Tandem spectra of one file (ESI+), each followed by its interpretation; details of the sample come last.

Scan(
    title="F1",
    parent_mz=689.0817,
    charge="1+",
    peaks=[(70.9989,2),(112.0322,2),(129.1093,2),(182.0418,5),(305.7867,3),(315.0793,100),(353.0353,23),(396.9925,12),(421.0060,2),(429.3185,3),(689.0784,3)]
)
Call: Tentative formulas, best first: C25H30NaO17S2+ (79% of fragment height). RT 0.4 min.

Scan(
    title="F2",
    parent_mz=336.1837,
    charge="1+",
    peaks=[(77.1111,8),(128.0902,7),(158.1536,32,"C9H20NO+"),(169.0360,7),(201.2229,7),(229.9060,6),(240.9686,6),(247.0994,100,"C14H16ClN2+"),(322.1568,7),(336.1826,56,"precursor")]
)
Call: Tentatively Hydroxychloroquine, CCN(CCO)CCCC(C)Nc1ccnc2cc(Cl)ccc12 (C18H26ClN3O, [M+H]+). RT 1.5 min.
Possible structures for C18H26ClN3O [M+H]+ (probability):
- 62% Hydroxychloroquine, CCN(CCO)CCCC(C)Nc1ccnc2cc(Cl)ccc12
- 38% none of these

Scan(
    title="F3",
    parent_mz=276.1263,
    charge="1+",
    peaks=[(69.0018,4),(69.0703,6,"C5H9+"),(98.0968,100,"C6H12N+"),(101.9130,6),(170.0768,5),(179.0373,26,"C9H8ClN2+"),(247.0990,6,"C14H16ClN2+"),(268.9227,5),(276.1260,93,"precursor")]
)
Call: C15H19ClN3+; most likely C15H18ClN3 as [M+H]+. No structure assigned. RT 2.2 min.
Possible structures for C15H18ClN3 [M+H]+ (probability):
- 14% N-(azepan-4-yl)-7-chloroquinolin-4-amine, Clc1ccc2c(NC3CCCNCC3)ccnc2c1
- 4% 7-chloro-N-(4-methylpiperidin-4-yl)quinolin-4-amine, CC1(Nc2ccnc3cc(Cl)ccc23)CCNCC1
- 82% none of these

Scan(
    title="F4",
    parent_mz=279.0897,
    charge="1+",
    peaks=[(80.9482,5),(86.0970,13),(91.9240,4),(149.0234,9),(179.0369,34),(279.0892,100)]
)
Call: Tentative formulas, best first: C14H16ClN2O2+ (75% of fragment height). The first would be C14H15ClN2O2 as [M+H]+. Under C14H16ClN2O2+: fragment formulas: 179.0369 C9H8ClN2+, 86.0970 C5H12N+. RT 2.6 min.

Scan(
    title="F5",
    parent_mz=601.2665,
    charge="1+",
    peaks=[(77.0784,10),(172.1287,7),(267.8745,6),(271.1422,7),(285.1238,10,"C16H17N2O3+"),(299.1390,100,"C17H19N2O3+"),(303.1334,17,"C16H19N2O4+"),(308.3102,10),(423.2654,6)]
)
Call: C33H37N4O7+; most likely C33H36N4O7 as [M+H]+. No structure assigned. Class: Tetrapyrroles and derivatives. RT 3.7 min.

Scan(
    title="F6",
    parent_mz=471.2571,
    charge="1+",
    peaks=[(68.9011,5),(161.8477,6),(199.0216,13,"C6H8NaO6+"),(295.2236,100,"C16H32NaO3+"),(343.8343,7),(346.9101,6),(471.2551,15,"precursor")]
)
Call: Tentative composition C22H40NaO9+. RT 4.4 min.

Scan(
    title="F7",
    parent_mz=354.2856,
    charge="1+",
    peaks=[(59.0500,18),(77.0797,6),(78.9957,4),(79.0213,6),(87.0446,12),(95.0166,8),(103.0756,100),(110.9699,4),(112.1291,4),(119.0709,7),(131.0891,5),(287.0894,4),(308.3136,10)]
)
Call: Small ions: 119.0709 C5H11O3+, 103.0756 C5H11O2+, 87.0446 C4H7O2+. RT 4.9 min.

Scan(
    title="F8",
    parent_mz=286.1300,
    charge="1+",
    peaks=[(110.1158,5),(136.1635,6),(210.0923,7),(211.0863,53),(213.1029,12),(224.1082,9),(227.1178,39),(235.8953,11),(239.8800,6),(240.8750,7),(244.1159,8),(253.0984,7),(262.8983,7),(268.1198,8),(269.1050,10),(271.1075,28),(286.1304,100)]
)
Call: Reads as metal adduct ion. RT 7.1 min.

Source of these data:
Organism or sample type: Homo sapiens
MS platform: Q Exactive
Extract: methanol-water (1:1)
Time: visit T3
Treatment: anti-inflammatory diet
Clinical group: rheumatoid arthritis
Method: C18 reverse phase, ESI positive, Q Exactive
Material: blood plasma
Study: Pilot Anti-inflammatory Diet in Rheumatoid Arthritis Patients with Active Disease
